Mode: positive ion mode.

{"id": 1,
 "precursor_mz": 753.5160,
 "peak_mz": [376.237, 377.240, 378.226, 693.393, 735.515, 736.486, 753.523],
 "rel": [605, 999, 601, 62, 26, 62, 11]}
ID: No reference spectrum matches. Tentative formulas, best first: C41H74N2O8P+ (score 0.14, explains 87%). RT = 7.5 min

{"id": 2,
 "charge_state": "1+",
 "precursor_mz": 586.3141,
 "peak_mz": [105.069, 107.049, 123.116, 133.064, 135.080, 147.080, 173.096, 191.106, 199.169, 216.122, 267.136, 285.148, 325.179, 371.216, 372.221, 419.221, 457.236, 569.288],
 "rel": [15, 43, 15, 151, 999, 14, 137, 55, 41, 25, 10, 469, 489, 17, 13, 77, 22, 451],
 "label": ["", "C7H7O+", "", "C9H9O+", "C9H11O+", "", "C12H13O+", "C12H15O2+", "C12H23O2+", "", "", "C18H21O3+", "C21H25O3+", "", "", "C27H31O4+", "", "C36H41O6+ (NH3 lost)"]}
ID: [M+NH4]+ of C36H40O6; a weak lead is CC(C)(c1ccc(O)cc1)c1ccc(OCC(O)COc2ccc(C(C)(C)c3ccc(OCC4CO4)cc3)cc2)cc1 or something close to it. RT = 7.5 min.
Structure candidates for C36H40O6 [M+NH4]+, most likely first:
CC(C)(c1ccc(O)cc1)c1ccc(OCC(O)COc2ccc(C(C)(C)c3ccc(OCC4CO4)cc3)cc2)cc1 0.39
CC1(C)c2ccc(cc2)OCC(O)COc2ccc(cc2)C(C)(C)c2ccc(cc2)OCC(O)COc2ccc1cc2 0.32
something else 0.29

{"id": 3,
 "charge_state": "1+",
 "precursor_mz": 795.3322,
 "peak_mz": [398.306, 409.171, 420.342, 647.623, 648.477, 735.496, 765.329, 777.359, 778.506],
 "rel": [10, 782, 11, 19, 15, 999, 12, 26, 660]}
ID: Tentative composition C44H52NaO12+. Much of the strong signal is not assigned to this ion. RT = 7.6 min

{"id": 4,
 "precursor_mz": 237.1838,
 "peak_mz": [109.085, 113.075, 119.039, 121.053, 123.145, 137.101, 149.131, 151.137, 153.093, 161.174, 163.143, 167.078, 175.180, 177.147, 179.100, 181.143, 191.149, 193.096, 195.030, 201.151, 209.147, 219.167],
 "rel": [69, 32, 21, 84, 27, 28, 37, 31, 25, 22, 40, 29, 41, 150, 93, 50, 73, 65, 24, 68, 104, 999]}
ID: Ion formula C15H25O2+; adduct and structure open. This scan alone may not settle the call. Much of the strong signal is not assigned to this ion. RT = 7.7 min

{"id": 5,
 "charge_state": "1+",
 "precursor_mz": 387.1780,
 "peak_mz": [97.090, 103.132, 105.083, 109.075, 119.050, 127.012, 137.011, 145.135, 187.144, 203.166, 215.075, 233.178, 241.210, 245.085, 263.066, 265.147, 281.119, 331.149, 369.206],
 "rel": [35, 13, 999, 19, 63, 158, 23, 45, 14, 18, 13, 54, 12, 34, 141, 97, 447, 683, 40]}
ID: Tentative composition C22H27O6+. This scan alone may not settle the call. Much of the strong signal is not assigned to this ion. RT = 7.7 min

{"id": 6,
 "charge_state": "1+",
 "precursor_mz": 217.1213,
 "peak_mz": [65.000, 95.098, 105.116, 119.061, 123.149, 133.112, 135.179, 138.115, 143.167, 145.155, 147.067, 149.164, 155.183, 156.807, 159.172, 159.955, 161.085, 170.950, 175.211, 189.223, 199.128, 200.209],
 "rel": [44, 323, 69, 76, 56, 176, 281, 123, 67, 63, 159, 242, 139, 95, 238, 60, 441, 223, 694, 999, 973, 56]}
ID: Ion formula C14H17O2+; adduct and structure open. This scan alone may not settle the call. Much of the strong signal is not assigned to this ion. RT = 7.7 min

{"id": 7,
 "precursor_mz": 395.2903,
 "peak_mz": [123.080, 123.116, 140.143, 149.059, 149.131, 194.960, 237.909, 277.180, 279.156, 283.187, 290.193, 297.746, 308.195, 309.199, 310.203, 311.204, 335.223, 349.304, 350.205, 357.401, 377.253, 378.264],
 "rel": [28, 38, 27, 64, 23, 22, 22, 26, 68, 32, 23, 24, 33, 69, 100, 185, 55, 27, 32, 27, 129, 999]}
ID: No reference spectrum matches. Tentative formulas, best first: C22H39N2O4+ (score 0.58, explains 54%). Top candidate: [M+H]+ of C22H38N2O4. Under C22H39N2O4+: main product ions: 378.264 C22H36NO4+, 149.059 C9H9O2+. Losses from the precursor: NH3 to 378.264. RT = 7.7 min

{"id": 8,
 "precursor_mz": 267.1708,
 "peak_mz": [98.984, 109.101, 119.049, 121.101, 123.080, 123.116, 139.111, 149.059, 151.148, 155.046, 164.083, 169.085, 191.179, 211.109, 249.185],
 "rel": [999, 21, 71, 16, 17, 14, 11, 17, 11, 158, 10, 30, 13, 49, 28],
 "label": ["H4O4P+", "", "", "", "", "", "", "", "", "C4H12O4P+", "", "", "", "C8H20O4P+ (*OP(=O)(OCCCC)OCCCC)", ""]}
ID: Likely Tributyl phosphate, CCCCOP(=O)(OCCCC)OCCCC (C12H27O4P, [M+H]+). Class: Organic phosphoric acids and derivatives. RT = 7.8 min.
Structure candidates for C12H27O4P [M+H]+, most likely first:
Tributyl phosphate, CCCCOP(=O)(OCCCC)OCCCC 0.90
something else 0.10

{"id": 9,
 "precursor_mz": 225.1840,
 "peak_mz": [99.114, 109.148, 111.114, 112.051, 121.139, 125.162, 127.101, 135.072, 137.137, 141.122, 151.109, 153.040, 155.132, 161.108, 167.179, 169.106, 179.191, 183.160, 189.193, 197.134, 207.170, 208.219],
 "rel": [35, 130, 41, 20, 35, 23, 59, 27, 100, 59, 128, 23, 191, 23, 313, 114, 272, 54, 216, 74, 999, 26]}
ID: Tentative composition C14H25O2+. RT = 7.8 min

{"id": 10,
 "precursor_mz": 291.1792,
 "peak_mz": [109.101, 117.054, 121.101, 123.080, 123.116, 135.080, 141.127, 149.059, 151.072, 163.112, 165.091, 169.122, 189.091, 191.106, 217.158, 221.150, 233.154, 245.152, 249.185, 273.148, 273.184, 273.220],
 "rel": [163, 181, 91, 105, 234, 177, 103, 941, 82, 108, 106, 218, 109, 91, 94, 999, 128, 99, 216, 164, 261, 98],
 "label": ["C8H13+", "C5H9O3+", "C9H13+", "C8H11O+", "C9H15+", "C9H11O+", "C9H17O+", "C9H9O2+", "", "C11H15O+", "", "C10H17O2+", "C12H13O2+", "C12H15O2+", "", "", "", "", "", "", "", ""]}
ID: Tentative composition C14H27O6+. The call may need more than this one scan. RT = 7.9 min

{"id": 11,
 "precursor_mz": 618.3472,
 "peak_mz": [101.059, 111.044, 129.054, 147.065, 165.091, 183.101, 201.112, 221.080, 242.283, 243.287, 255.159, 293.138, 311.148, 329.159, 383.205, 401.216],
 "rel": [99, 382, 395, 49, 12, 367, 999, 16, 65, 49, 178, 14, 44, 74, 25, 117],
 "label": ["C5H9O2+", "C6H7O2+", "C6H9O3+", "C6H11O4+", "", "C10H15O3+", "C10H17O4+", "", "C16H36N+", "", "C14H23O4+", "", "C16H23O6+", "C16H25O7+", "", "C20H33O8+"]}
ID: Likely (AA-BD)3 cyclic, O=C1CCCCC(=O)OCCCCOC(=O)CCCCC(=O)OCCCCOC(=O)CCCCC(=O)OCCCCO1 (C30H48O12, [M+NH4]+). RT = 7.9 min.
Structure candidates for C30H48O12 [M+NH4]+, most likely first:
(AA-BD)3 cyclic, O=C1CCCCC(=O)OCCCCOC(=O)CCCCC(=O)OCCCCOC(=O)CCCCC(=O)OCCCCO1 0.82
something else 0.18

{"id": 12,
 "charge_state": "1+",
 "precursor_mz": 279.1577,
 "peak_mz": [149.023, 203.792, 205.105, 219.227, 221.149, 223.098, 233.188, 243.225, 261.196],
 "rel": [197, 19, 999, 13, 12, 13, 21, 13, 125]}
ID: Ion formula C16H23O4+; adduct and structure open. This scan alone may not settle the call. Much of the strong signal is not assigned to this ion. RT = 8.0 min

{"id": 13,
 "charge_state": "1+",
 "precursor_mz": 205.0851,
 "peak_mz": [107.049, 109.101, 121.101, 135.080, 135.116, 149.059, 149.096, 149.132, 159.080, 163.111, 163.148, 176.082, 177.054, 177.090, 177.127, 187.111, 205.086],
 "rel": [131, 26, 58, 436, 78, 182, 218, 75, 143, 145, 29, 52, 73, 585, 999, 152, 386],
 "label": ["C7H7O+ (C5H6O2 lost)", "", "C9H13+ (C3O3 lost)", "C9H11O+ (C3H2O2 lost)", "", "C9H9O2+ (C3H4O lost)", "C10H13O+ (C2O2 lost)", "", "C11H11O+ (CH2O2 lost)", "", "", "", "C10H9O3+ (C2H4 lost)", "C11H13O2+ (CO lost)", "", "", "C12H13O3+ (precursor)"]}
ID: Tentative composition C12H13O3+. RT = 8.0 min

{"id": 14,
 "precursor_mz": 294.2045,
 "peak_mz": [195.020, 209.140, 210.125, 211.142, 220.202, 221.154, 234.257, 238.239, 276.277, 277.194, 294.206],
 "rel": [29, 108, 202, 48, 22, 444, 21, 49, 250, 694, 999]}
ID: C17H28NO3+; most likely C17H27NO3 as [M+H]+. No structure assigned. RT = 8.2 min

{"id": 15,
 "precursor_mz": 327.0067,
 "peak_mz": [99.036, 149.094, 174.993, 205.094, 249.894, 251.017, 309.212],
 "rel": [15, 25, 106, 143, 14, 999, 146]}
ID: Tentative composition C9H19Cl3O4P+. This scan alone may not settle the call. Much of the strong signal is not assigned to this ion. RT = 8.2 min

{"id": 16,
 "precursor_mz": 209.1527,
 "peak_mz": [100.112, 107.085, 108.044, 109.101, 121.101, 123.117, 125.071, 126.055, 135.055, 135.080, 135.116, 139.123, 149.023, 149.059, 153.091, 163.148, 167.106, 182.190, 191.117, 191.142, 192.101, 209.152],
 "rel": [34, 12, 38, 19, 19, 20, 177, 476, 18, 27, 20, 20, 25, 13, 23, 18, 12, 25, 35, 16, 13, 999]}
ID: C13H21O2+; most likely C13H20O2 as [M+H]+. No structure assigned. RT = 8.3 min

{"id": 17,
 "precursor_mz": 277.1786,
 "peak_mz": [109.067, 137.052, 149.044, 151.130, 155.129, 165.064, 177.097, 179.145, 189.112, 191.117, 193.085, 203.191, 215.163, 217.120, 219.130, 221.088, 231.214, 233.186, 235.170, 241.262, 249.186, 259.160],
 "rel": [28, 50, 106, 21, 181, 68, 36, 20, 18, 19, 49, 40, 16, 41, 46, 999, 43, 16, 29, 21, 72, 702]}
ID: Ion formula C17H25O3+; adduct and structure open. This scan alone may not settle the call. Much of the strong signal is not assigned to this ion. RT = 8.3 min

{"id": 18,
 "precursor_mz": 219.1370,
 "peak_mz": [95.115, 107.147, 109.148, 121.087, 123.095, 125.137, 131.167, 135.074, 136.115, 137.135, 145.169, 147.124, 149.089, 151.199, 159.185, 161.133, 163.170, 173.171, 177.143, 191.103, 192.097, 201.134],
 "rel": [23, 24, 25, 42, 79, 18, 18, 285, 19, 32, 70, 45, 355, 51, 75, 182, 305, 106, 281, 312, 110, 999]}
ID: Tentative composition C14H19O2+. This scan alone may not settle the call. Much of the strong signal is not assigned to this ion. RT = 8.4 min

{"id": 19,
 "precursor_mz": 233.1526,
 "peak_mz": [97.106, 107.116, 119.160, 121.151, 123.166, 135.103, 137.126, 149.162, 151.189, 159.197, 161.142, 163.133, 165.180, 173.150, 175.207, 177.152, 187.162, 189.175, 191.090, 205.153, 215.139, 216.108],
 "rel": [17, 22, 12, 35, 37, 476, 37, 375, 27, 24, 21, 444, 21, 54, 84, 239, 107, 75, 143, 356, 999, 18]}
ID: Ion formula C15H21O2+; adduct and structure open. This scan alone may not settle the call. Much of the strong signal is not assigned to this ion. RT = 8.4 min

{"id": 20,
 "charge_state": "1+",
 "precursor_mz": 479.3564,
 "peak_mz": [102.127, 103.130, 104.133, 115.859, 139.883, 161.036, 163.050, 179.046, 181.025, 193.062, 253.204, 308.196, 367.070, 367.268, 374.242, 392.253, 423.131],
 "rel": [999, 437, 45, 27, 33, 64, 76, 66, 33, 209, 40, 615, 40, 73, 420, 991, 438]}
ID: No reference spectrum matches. Tentative formulas, best first: C26H47N4O4+ (score 0.27, explains 66%). Small ions: 102.127 C6H16N+. RT = 8.5 min

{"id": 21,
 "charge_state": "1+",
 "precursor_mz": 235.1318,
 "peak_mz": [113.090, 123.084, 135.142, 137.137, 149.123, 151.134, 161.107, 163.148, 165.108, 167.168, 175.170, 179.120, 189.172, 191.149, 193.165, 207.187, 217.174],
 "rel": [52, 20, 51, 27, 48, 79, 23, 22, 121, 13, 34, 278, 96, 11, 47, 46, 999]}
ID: Ion formula C14H19O3+; adduct and structure open. This scan alone may not settle the call. Much of the strong signal is not assigned to this ion. RT = 8.5 min

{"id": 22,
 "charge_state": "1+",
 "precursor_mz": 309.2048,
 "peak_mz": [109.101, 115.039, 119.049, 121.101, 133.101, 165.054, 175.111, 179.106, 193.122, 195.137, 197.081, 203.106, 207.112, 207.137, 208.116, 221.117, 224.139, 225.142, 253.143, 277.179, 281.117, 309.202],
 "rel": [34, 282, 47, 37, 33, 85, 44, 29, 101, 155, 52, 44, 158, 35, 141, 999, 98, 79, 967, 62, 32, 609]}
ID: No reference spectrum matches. Tentative formulas, best first: C18H29O4+ (score 0.83, explains 75%). Under C18H29O4+: fragments: 277.179 C17H25O3+, 253.143 C14H21O4+, 221.117 C13H17O3+, 197.081 C10H13O4+, 195.137 C12H19O2+, 193.122 C12H17O2+, 175.111 C12H15O+, 165.054 C9H9O3+, 119.049 C8H7O+, 115.039 C5H7O3+. Losses from the precursor: C4H8 to 253.143. RT = 8.5 min

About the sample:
Sample origin: Homo sapiens
MS platform: LTQ Orbitrap Velos
Sample metadata: treatment: mock infection; method: lipidomics, positive mode, HSS T3 column, LTQ Orbitrap Velos; extract: MPLEx chloroform phase (lipids); material: primary human microvascular endothelial cells; time: 36 h
Study: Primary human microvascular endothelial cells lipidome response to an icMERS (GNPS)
Keywords: omics, lipidomics, MERS-CoV
